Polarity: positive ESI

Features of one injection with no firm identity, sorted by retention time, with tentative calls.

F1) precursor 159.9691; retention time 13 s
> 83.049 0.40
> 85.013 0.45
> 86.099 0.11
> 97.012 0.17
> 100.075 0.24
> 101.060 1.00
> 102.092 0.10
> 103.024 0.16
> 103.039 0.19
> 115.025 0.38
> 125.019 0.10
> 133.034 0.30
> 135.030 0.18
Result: Unknown.

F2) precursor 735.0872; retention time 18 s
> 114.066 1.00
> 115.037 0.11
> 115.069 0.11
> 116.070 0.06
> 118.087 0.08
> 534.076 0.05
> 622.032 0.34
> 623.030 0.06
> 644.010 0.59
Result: Fragments with one fitting formula: 116.070 C5H10NO2+, 114.066 C4H8N3O+.

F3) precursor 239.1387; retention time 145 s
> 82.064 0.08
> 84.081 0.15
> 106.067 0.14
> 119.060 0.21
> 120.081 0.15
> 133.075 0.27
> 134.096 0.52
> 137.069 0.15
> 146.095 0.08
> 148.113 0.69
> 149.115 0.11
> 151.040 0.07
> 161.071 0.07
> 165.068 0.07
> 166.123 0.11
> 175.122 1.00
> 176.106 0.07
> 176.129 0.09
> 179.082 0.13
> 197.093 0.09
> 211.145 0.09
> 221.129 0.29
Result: C12H19N2O3+; most likely C12H18N2O3 as [M+H]+. No structure assigned.
Peak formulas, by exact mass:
84.081 C5H10N+
119.060 C7H7N2+
120.081 C8H10N+
133.075 C8H9N2+
134.096 C9H12N+
148.113 C10H14N+
151.040 C8H7O3+
161.071 C9H9N2O+
166.123 C10H16NO+
175.122 C11H15N2+
179.082 C9H11N2O2+
197.093 C9H13N2O3+
211.145 C11H19N2O2+
221.129 C12H17N2O2+
